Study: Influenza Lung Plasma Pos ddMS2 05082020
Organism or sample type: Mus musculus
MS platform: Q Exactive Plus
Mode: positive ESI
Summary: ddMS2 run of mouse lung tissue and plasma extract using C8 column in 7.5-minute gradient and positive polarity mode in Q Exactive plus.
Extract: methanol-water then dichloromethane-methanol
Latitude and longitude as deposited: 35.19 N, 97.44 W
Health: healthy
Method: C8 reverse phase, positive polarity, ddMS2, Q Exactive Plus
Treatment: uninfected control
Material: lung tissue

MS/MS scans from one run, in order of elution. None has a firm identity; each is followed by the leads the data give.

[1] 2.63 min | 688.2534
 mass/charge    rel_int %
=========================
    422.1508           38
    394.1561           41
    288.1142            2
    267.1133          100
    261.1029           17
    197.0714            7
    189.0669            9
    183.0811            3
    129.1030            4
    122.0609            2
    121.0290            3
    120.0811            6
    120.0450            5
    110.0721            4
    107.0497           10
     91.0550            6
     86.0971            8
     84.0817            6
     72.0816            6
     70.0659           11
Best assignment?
Ranked ion formulas (unconfirmed): C33H42N3O11S+ (100% of fragment height). Low-mass fragments fit 120.0811 C8H10N+, 107.0497 C7H7O+, 91.0550 C7H7+, 86.0971 C5H12N+, 84.0817 C5H10N+, 72.0816 C4H10N+, 70.0659 C4H8N+.

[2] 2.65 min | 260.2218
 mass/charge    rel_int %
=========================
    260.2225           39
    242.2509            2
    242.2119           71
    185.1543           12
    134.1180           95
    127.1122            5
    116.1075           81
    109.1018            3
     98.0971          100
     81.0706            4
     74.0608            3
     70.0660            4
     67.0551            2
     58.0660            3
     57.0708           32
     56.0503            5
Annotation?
[M+H]+ of C14H29NO3; best candidate, uncertain: N,N-bis(2-hydroxypropyl)octanamide, CCCCCCCC(=O)N(CC(C)O)CC(C)O. Class: Fatty Acyls.
Ranked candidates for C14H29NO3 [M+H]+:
  N,N-bis(2-hydroxypropyl)octanamide, CCCCCCCC(=O)N(CC(C)O)CC(C)O 66%
  other 34%
Peaks:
  56.0503 C3H6N+
  57.0708 C4H9+
  70.0660 C4H8N+
  98.0971 C6H12N+
  116.1075 C6H14NO+
  127.1122 C8H15O+
  134.1180 C6H16NO2+
  185.1543 C11H21O2+
  242.2119 C14H28NO2+
  260.2225 precursor

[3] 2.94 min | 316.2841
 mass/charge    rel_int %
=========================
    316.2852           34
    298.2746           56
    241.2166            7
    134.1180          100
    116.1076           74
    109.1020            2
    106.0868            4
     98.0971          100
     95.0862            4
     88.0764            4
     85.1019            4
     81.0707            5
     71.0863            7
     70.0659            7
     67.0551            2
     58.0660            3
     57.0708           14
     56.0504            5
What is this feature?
[M+H]+ of C18H37NO3; a weak lead is N,N-bis(2-hydroxypropyl)dodecanamide, CCCCCCCCCCCC(=O)N(CC(C)O)CC(C)O or something close to it.
Ranked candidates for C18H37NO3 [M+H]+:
  N,N-bis(2-hydroxypropyl)dodecanamide, CCCCCCCCCCCC(=O)N(CC(C)O)CC(C)O 62%
  other 38%
Peaks:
  56.0504 C3H6N+
  57.0708 C4H9+
  70.0659 C4H8N+
  71.0863 C5H11+
  81.0707 C6H9+
  95.0862 C7H11+
  98.0971 C6H12N+
  106.0868 C4H12NO2+
  116.1076 C6H14NO+
  134.1180 C6H16NO2+
  241.2166 C15H29O2+
  298.2746 C18H36NO2+
  316.2852 precursor

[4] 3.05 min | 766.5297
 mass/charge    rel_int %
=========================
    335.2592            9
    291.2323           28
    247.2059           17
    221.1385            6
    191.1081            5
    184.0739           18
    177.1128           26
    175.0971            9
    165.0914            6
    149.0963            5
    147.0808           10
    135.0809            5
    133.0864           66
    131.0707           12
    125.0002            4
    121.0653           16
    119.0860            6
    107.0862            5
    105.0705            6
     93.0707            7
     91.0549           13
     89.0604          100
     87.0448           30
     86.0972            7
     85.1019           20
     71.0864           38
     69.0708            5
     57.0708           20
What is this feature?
[M+NH4]+ of C39H72O13; a weak lead is CCCCCCCCCc1ccc(OCCOCCOCCOCCOCCOCCOCCOCCOCCOCCOCCOCCO)cc1 or something close to it.
Ranked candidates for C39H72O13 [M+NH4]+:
  CCCCCCCCCc1ccc(OCCOCCOCCOCCOCCOCCOCCOCCOCCOCCOCCOCCO)cc1 33%
  CCCCCCC(C)(C)c1ccc(OCCOCCOCCOCCOCCOCCOCCOCCOCCOCCOCCOCCO)cc1 4%
  other 63%
Peaks:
  57.0708 C4H9+
  69.0708 C5H9+
  71.0864 C5H11+
  85.1019 C6H13+
  87.0448 C4H7O2+
  89.0604 C4H9O2+
  91.0549 C7H7+
  93.0707 C7H9+
  105.0705 C8H9+
  107.0862 C8H11+
  119.0860 C9H11+
  121.0653 C8H9O+
  131.0707 C6H11O3+
  133.0864 C6H13O3+
  135.0809 C9H11O+
  147.0808 C10H11O+
  149.0963 C10H13O+
  165.0914 C10H13O2+
  175.0971 C8H15O4+
  177.1128 C8H17O4+
  184.0739 C9H12O4+•
  191.1081 C12H15O2+
  291.2323 C19H31O2+
  335.2592 C21H35O3+

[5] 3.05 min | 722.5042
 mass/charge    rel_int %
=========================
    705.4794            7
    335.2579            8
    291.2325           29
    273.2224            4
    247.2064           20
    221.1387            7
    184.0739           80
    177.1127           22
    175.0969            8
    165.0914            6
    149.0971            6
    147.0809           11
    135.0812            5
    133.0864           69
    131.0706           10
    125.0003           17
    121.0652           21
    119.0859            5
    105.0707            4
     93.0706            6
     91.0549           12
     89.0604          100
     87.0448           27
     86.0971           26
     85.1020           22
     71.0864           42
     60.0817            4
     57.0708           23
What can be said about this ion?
Low-mass fragments fit 149.0971 C10H13O+, 135.0812 C9H11O+, 93.0706 C7H9+, 91.0549 C7H7+, 89.0604 C4H9O2+, 87.0448 C4H7O2+, 86.0971 C5H12N+, 85.1020 C6H13+, 71.0864 C5H11+, 57.0708 C4H9+. Possible markers: 89.0604 (polyethylene glycol unit).

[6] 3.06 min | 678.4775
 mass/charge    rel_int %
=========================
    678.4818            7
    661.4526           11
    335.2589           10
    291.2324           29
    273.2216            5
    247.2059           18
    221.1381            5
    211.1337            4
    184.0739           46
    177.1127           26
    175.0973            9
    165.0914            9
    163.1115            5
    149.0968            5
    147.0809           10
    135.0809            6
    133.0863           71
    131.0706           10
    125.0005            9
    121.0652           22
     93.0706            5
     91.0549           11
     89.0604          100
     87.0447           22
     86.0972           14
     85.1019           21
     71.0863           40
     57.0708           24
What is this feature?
Low-mass fragments fit 149.0968 C10H13O+, 93.0706 C7H9+, 91.0549 C7H7+, 89.0604 C4H9O2+, 87.0447 C4H7O2+, 86.0972 C5H12N+, 85.1019 C6H13+, 71.0863 C5H11+, 57.0708 C4H9+. Possible markers: 89.0604 (polyethylene glycol unit).

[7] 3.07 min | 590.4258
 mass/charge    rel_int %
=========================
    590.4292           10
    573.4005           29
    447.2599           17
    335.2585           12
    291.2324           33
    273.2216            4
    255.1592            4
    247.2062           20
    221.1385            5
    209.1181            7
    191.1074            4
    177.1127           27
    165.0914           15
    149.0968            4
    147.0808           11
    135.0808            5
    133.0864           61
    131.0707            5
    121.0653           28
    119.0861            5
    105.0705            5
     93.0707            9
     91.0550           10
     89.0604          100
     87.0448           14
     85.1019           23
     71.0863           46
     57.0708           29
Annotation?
[M+NH4]+ of C31H56O9; a weak lead is CCCCCCCCCc1ccc(OCCOCCOCCOCCOCCOCCOCCOCCO)cc1 or something close to it. Class: Phenol ethers.
Ranked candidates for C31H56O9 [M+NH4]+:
  CCCCCCCCCc1ccc(OCCOCCOCCOCCOCCOCCOCCOCCO)cc1 30%
  CCCCCCC(C)(C)c1ccc(OCCOCCOCCOCCOCCOCCOCCOCCO)cc1 20%
  other 50%
Peaks:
  57.0708 C4H9+
  71.0863 C5H11+
  85.1019 C6H13+
  87.0448 C4H7O2+
  91.0550 C7H7+
  93.0707 C7H9+
  105.0705 C8H9+
  119.0861 C9H11+
  121.0653 C8H9O+
  131.0707 C6H11O3+
  135.0808 C9H11O+
  147.0808 C10H11O+
  149.0968 C10H13O+
  165.0914 C10H13O2+
  209.1181 C12H17O3+
  247.2062 C17H27O+
  291.2324 C19H31O2+
  447.2599 C22H39O9+
  573.4005 C31H57O9+
  590.4292 precursor

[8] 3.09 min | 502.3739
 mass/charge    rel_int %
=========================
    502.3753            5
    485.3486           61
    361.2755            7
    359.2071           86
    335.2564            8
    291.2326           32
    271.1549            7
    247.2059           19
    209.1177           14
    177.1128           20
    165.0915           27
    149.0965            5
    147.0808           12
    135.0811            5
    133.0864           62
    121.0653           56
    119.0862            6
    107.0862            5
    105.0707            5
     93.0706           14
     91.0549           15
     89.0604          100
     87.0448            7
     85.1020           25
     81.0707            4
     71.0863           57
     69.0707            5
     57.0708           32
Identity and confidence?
[M+NH4]+ of C27H48O7; a weak lead is CCCCCCCCCc1ccc(OCCOCCOCCOCCOCCOCCO)cc1 or something close to it. Class: Benzene and substituted derivatives.
Ranked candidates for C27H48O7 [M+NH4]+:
  CCCCCCC(C)(C)c1ccc(OCCOCCOCCOCCOCCOCCO)cc1 21%
  CCCCCCCCCc1ccc(OCCOCCOCCOCCOCCOCCO)cc1 14%
  other 65%
Peaks:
  57.0708 C4H9+
  69.0707 C5H9+
  71.0863 C5H11+
  81.0707 C6H9+
  85.1020 C6H13+
  87.0448 C4H7O2+
  91.0549 C7H7+
  93.0706 C7H9+
  105.0707 C8H9+
  107.0862 C8H11+
  119.0862 C9H11+
  121.0653 C8H9O+
  135.0811 C9H11O+
  147.0808 C10H11O+
  149.0965 C10H13O+
  165.0915 C10H13O2+
  209.1177 C12H17O3+
  271.1549 C14H23O5+
  359.2071 C18H31O7+
  485.3486 C27H49O7+
  502.3753 precursor

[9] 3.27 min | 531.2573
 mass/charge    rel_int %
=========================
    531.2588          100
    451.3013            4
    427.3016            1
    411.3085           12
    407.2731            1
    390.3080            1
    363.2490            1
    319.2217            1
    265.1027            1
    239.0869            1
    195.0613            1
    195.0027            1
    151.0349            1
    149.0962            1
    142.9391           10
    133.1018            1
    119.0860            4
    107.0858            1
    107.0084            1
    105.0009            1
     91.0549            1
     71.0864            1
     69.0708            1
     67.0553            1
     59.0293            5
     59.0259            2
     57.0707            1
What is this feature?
Low-mass fragments fit 133.1018 C10H13+, 119.0860 C9H11+, 107.0858 C8H11+, 71.0864 C5H11+.

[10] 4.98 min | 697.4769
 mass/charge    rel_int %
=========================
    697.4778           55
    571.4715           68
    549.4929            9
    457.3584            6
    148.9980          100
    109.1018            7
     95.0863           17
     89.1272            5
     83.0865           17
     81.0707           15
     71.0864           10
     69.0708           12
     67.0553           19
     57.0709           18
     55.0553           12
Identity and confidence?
Ranked ion formulas (unconfirmed): C37H71NaO8P+ (96% of fragment height). Top candidate: [M+Na]+ of C37H71O8P. Assuming C37H71NaO8P+: fragment formulas: 571.4715 C35H64NaO4+, 549.4929 C35H65O4+, 148.9980 C2H7NaO4P+, 109.1018 C8H13+, 95.0863 C7H11+, 83.0865 C6H11+, 81.0707 C6H9+, 71.0864 C5H11+, 69.0708 C5H9+, 67.0553 C5H7+, 57.0709 C4H9+, 55.0553 C4H7+.
